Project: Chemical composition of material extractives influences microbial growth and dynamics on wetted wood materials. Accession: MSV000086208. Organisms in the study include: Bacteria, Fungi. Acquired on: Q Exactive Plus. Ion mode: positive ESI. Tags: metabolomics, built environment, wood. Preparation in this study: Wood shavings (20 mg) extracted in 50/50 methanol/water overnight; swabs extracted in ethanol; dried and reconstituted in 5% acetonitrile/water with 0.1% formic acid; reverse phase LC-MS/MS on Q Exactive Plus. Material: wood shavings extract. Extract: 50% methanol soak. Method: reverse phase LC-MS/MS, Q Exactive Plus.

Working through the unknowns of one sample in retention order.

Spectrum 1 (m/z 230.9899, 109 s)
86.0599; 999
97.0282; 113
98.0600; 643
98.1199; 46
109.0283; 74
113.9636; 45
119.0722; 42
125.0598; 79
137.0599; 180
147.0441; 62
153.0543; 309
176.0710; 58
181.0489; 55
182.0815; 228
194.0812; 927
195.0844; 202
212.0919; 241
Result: Composition C6H8KO7+; not identified further. This ion alone may not settle the call. Some main peaks are unassigned, so the spectrum may be mixed.

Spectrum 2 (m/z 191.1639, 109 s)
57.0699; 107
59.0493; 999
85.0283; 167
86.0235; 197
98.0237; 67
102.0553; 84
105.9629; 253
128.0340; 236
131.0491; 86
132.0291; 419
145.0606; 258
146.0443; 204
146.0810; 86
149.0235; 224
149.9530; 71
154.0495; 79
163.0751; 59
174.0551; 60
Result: Best ion formula, uncertain: C10H23O3+. Some main peaks are unassigned, so the spectrum may be mixed.

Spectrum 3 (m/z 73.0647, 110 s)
55.0544; 79 <C4H7+ (H2O lost)>
56.0497; 93
57.0337; 999 <C3H5O+ (CH4 lost)>
58.5616; 31
73.0648; 289 <precursor>
Result: C4H9O+; most likely C4H8O as [M+H]+. No structure assigned. Confidence 0.94.
Possible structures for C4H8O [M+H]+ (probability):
  Butanone, CCC(C)=O (15%)
  2-methylpropanal, CC(C)C=O (12%)
  Tetrahydrofuran, C1CCOC1 (10%)
  Butanal, CCCC=O (5%)
  1,2-Epoxybutane, CCC1CO1 (4%)
  none of these (54%)

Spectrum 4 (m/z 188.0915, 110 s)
68.9970; 115 <C3HO2+ (C5H13NO2 lost)>
84.0443; 476 <C4H6NO+ (C4H8O3 lost)>
86.0597; 122 <C4H8NO+ (C4H6O3 lost)>
87.0439; 124 <C4H7O2+ (C4H7NO2 lost)>
109.1011; 63
111.0075; 393 <C5H3O3+ (C3H11NO lost)>
111.0441; 123 <C6H7O2+ (C2H7NO2 lost)>
115.0386; 69 <C5H7O3+ (C3H7NO lost)>
124.0754; 666 <C7H10NO+ (CH2O2 + H2O lost)>
129.0180; 792 <C5H5O4+ (C3H9N lost)>
142.0496; 419 <C6H8NO3+ (C2H6O lost)>
142.0859; 999 <C7H12NO2+ (CH2O2 lost)>
147.0435; 68
152.0700; 299 <C8H10NO2+ (2 H2O lost)>
170.0448; 64
170.0807; 652 <C8H12NO3+ (H2O lost)>
173.0836; 206
188.0916; 223 <precursor>
Result: C8H14NO4+; most likely C8H13NO4 as [M+H]+. No structure assigned. Confidence 0.84.

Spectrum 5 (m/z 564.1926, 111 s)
85.0283; 69 <C4H5O2+>
97.0286; 58 <C5H5O2+>
109.0283; 173 <C6H5O2+>
141.0547; 139 <C7H9O3+>
167.0700; 49 <C9H11O3+>
177.0550; 135 <C10H9O3+>
209.0802; 76 <C11H13O4+>
219.0656; 169 <C12H11O4+>
243.0647; 39
245.0810; 53 <C14H13O4+>
247.0977; 41
257.0810; 190 <C15H13O4+>
260.0688; 60 <C17H10NO2+>
275.0909; 999 <C15H15O5+>
277.0698; 75 <C14H13O6+>
287.0543; 79 <C15H11O6+>
319.0814; 194
457.9185; 44
Result: Best ion formula, uncertain: C23H34NO15+. Confidence 0.64.

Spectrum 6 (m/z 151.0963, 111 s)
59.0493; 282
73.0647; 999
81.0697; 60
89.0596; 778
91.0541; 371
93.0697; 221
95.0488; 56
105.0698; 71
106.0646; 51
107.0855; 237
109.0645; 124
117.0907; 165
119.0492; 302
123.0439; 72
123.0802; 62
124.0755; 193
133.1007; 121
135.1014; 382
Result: C6H15O4+; most likely C6H14O4 as [M+H]+. No structure assigned.

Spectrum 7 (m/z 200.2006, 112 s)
55.0543; 77 <C4H7+ (C8H19NO lost)>
69.0698; 548 <C5H9+ (C7H17NO lost)>
74.0963; 237 <C4H12N+ (C8H14O lost)>
84.0441; 68
86.0598; 214 <C4H8NO+ (C8H18 lost)>
88.0754; 61 <C4H10NO+ (C8H16 lost)>
95.0855; 116 <C7H11+ (C5H15NO lost)>
96.9609; 49
111.1167; 114 <C8H15+ (C4H11NO lost)>
113.9632; 69
117.9347; 66
128.9508; 294
137.9640; 284
139.0384; 60
141.0542; 84
141.9592; 60
154.0856; 104
200.2007; 999 <precursor>
Result: C12H26NO+; most likely C12H25NO as [M+H]+. No structure assigned. Confidence 0.79.

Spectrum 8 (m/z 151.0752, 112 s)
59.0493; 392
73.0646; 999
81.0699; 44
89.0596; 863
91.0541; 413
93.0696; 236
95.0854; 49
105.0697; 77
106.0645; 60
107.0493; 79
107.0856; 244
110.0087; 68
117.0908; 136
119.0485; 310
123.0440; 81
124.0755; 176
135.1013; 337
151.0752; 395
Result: Composition C9H11O2+; not identified further.

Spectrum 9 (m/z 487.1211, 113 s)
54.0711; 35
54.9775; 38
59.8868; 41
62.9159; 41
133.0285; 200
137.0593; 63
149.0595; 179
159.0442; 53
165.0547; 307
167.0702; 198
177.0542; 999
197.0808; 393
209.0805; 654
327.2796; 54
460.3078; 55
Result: Formula candidates: C17H28O14P+, score 0.42; C22H24NaO11+, score 0.26; C24H23O11+, score 0.24.

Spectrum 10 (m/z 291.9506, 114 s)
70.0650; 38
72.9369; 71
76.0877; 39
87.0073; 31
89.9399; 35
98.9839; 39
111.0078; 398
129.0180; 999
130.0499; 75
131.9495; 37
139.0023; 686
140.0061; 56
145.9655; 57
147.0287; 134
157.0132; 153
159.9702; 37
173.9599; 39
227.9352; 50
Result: Formula candidates: C6H7KNO8S+, score 0.79. If right, neutral C6H7NO8S, [M+K]+. Assuming C6H7KNO8S+: main product ions: 227.9352 C5H3KNO5S+, 157.0132 C6H5O5+, 147.0287 C5H7O5+, 129.0180 C5H5O4+, 111.0078 C5H3O3+.

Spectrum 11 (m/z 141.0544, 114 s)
67.0542; 28
81.0335; 95 <C5H5O+ (C2H4O2 lost)>
81.0698; 12
95.0489; 13
95.0854; 65
98.9612; 31
98.9840; 87
100.0755; 21
100.9565; 30
109.0283; 999 <C6H5O2+ (CH4O lost)>
110.0318; 46
112.0392; 136
113.9636; 42
122.0235; 77
124.0391; 58
124.0754; 13
125.0233; 28
141.0545; 36 <precursor>
Result: C7H9O3+; most likely C7H8O3 as [M+H]+. No structure assigned. A better scan would help confirm this. Confidence 0.92.
Possible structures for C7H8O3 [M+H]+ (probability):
  2-Methoxyhydroquinone, COc1cc(O)ccc1O (24%)
  3-Methoxycatechol, COc1cccc(O)c1O (5%)
  4-methoxybenzene-1,3-diol, COc1ccc(O)cc1O (4%)
  2-methoxyresorcinol, COc1c(O)cccc1O (4%)
  methyl (2E,4E)-6-oxohexa-2,4-dienoate, COC(=O)C=CC=CC=O (3%)
  none of these (60%)

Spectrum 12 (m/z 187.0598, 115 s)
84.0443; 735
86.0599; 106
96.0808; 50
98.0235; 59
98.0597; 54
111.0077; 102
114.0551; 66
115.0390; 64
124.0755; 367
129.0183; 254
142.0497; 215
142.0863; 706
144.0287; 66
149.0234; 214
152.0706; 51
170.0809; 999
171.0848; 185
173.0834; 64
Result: Composition C8H11O5+; not identified further. A better scan would help confirm this. Some main peaks are unassigned, so the spectrum may be mixed.

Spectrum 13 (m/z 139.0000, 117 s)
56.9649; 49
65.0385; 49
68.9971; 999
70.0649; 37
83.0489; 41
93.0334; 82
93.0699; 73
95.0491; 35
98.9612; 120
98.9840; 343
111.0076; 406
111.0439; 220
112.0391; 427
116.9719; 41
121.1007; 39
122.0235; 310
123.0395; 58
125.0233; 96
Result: Best ion formula, uncertain: C6H3O4+.

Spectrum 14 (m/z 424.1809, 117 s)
85.0282; 59 <C4H5O2+>
103.0539; 20
121.0646; 34
131.0486; 33
133.0281; 153 <C8H5O2+>
137.0594; 37
149.0594; 123 <C9H9O2+>
159.0436; 80 <C10H7O2+>
165.0543; 276 <C9H9O3+>
167.0699; 219 <C9H11O3+>
177.0542; 999 <C10H9O3+>
178.0577; 38
191.0697; 57 <C11H11O3+>
194.0572; 27
197.0804; 345 <C10H13O4+>
209.0804; 744 <C11H13O4+>
210.0832; 38
227.0909; 54 <C11H15O5+ (C6H15NO6 lost)>
Result: C17H30NO11+; most likely C17H26O11 as [M+NH4]+. No structure assigned. Confidence 0.99.
Possible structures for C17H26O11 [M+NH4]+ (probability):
  COc1cc(C(O)C(O)CO)cc(OC)c1OC1OC(CO)C(O)C(O)C1O (10%)
  none of these (90%)

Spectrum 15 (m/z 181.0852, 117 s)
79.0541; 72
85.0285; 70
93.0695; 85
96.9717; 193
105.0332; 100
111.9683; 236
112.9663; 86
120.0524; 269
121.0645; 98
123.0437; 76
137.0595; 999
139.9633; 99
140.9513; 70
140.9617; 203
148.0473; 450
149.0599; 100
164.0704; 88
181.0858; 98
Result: C10H13O3+; most likely C10H12O3 as [M+H]+. No structure assigned.
